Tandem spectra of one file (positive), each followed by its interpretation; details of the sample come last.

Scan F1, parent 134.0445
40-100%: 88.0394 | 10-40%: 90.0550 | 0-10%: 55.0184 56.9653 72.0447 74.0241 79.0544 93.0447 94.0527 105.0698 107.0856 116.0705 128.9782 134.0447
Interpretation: Tentatively Aspartic acid, NC(CC(=O)O)C(=O)O (C4H7NO4, [M+H]+). Likely class: Carboxylic acids and derivatives. (p = 0.69). Retention 8.9 min.
Peak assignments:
  m/z 88.0394 C3H6NO2+ loss of CH2O2
  m/z 90.0550 C3H8NO2+ loss of CO2
  m/z 134.0447 C4H8NO4+ precursor
Chance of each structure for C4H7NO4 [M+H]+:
  69% Aspartic acid, NC(CC(=O)O)C(=O)O
  4% 2-(carboxyamino)propanoic acid, CC(NC(=O)O)C(=O)O
  27% something else

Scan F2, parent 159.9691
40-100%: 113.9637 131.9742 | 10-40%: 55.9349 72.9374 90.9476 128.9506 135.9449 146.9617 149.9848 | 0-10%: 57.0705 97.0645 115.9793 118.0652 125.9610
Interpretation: Reads as inorganic or metal-containing ion. (p = 0.80). Retention 8.9 min.

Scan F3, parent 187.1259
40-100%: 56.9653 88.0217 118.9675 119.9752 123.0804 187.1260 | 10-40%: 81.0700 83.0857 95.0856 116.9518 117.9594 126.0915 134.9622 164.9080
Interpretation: Tentative composition C9H19N2S+. The call may need more than this one scan. Much of the strong signal is not assigned to this ion. Retention 9.0 min.

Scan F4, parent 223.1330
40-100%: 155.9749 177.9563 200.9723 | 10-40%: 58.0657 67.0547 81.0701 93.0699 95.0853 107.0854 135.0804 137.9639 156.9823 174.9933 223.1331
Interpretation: Ion formula C13H19O3+; adduct and structure open. This scan alone may not settle the call. Much of the strong signal is not assigned to this ion. Retention 9.0 min.

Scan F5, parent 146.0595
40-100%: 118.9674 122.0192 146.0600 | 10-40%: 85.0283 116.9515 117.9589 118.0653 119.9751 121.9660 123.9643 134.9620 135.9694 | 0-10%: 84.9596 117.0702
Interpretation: Tentative composition C9H8NO+. Much of the strong signal is not assigned to this ion. Retention 9.0 min.

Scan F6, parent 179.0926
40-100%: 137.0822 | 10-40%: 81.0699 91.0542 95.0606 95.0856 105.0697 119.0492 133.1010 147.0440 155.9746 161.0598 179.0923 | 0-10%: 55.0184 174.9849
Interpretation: Likely formula C8H10N4O ([M+H]+, ion C8H11N4O+). This scan alone may not settle the call. (p = 0.85). Retention 8.9 min.
Peak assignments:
  m/z 55.0184 C3H3O+
  m/z 81.0699 C6H9+ loss of C2H2N4O
  m/z 95.0606 C5H7N2+ loss of C3H4N2O
  m/z 137.0822 C6H9N4+ loss of C2H2O
  m/z 179.0923 C8H11N4O+ precursor

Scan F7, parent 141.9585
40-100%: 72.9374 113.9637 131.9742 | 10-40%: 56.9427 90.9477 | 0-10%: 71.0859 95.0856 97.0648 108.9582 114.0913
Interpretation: Reads as inorganic or metal-containing ion. (p = 0.80). Retention 8.9 min.

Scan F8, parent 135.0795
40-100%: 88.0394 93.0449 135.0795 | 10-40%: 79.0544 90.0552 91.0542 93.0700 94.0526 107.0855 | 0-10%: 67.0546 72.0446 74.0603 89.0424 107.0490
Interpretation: Tentative composition C9H11O+. May be an in-source fragment. Retention 8.9 min.

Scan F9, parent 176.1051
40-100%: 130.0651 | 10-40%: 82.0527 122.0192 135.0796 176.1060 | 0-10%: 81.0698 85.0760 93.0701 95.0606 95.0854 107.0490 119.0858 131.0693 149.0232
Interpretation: Tentative composition C9H15NNaO+. This ion alone may not settle the call. Much of the strong signal is not assigned to this ion. Retention 8.8 min.

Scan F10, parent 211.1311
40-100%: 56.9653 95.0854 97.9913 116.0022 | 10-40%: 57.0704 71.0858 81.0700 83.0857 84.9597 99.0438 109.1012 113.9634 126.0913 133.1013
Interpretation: Low-mass fragments fit 109.1012 C8H13+, 95.0854 C7H11+, 83.0857 C6H11+, 81.0700 C6H9+, 71.0858 C5H11+, 57.0704 C4H9+. Retention 9.0 min.

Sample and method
Source: Homo sapiens
Acquired on: Q Exactive
Preparation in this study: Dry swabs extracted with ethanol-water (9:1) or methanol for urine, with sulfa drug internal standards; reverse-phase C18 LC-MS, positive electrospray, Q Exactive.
Sample: extract: ethanol-water (9:1); method: C18 positive ESI, Q Exactive; material: anal region; clinical group: healthy
Data set: Amerindians UrbanizationGradient
Tags: feces, urine, skin, urban
